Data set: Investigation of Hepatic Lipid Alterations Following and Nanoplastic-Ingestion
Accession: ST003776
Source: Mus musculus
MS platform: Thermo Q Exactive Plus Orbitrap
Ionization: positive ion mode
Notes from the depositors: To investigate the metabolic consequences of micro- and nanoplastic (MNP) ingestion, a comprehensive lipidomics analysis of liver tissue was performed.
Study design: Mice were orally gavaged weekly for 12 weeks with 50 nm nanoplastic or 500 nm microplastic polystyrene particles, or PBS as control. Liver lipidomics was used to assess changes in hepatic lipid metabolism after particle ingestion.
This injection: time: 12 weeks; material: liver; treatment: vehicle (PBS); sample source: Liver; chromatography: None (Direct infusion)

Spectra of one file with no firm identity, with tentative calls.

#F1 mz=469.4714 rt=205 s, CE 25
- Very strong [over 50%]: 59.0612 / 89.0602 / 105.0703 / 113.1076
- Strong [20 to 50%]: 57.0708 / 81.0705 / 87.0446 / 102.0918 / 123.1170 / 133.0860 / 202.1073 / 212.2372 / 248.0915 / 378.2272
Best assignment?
Small ions: 105.0703 C8H9+, 102.0918 C5H12NO+, 89.0602 C4H9O2+, 87.0446 C4H7O2+, 81.0705 C6H9+, 59.0612 C2H7N2+. No formula scored well. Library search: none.

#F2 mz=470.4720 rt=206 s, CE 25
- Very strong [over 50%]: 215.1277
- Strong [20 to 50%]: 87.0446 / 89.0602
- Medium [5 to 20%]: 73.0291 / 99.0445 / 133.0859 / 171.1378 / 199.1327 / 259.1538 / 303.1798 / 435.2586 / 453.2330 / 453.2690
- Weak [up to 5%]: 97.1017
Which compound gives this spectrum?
Small ions: 99.0445 C5H7O2+, 89.0602 C4H9O2+, 87.0446 C4H7O2+, 73.0291 C3H5O2+. No formula scored well. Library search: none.

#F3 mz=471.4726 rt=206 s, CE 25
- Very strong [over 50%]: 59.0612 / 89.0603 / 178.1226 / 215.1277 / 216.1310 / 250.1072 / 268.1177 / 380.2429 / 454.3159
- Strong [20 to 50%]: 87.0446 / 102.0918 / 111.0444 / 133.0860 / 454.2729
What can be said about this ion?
Small ions: 111.0444 C6H7O2+, 102.0918 C5H12NO+, 89.0603 C4H9O2+, 87.0446 C4H7O2+, 59.0612 C2H7N2+. No formula scored well. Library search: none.

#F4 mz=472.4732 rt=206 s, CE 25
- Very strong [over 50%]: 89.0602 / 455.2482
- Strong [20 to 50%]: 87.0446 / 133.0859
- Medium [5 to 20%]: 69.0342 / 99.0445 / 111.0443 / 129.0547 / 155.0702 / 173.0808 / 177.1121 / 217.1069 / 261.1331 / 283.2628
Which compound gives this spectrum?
Small ions: 99.0445 C5H7O2+, 89.0602 C4H9O2+, 87.0446 C4H7O2+, 69.0342 C4H5O+. No formula scored well. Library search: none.

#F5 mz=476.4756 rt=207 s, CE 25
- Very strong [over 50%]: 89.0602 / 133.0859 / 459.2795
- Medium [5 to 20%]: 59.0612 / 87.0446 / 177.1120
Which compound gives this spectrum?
Small ions: 89.0602 C4H9O2+, 87.0446 C4H7O2+, 59.0612 C2H7N2+. No formula scored well. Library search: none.

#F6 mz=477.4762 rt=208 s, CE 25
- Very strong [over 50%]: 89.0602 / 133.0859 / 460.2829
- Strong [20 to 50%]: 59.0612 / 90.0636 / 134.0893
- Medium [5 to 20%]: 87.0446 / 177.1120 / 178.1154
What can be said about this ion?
Small ions: 89.0602 C4H9O2+, 87.0446 C4H7O2+, 59.0612 C2H7N2+. No formula scored well. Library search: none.

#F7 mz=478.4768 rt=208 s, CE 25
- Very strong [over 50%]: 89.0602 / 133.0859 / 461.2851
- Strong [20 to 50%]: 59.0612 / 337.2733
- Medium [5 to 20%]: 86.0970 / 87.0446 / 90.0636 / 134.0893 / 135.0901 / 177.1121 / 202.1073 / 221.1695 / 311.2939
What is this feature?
Small ions: 89.0602 C4H9O2+, 87.0446 C4H7O2+, 86.0970 C5H12N+, 59.0612 C2H7N2+. No formula scored well. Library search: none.

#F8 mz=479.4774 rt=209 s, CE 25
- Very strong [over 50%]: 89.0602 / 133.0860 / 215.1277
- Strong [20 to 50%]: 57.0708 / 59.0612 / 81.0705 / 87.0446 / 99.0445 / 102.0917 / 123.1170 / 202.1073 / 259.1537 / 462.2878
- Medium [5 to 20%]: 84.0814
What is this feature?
Small ions: 102.0917 C5H12NO+, 99.0445 C5H7O2+, 89.0602 C4H9O2+, 87.0446 C4H7O2+, 84.0814 C5H10N+, 81.0705 C6H9+, 59.0612 C2H7N2+. No formula scored well. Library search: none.
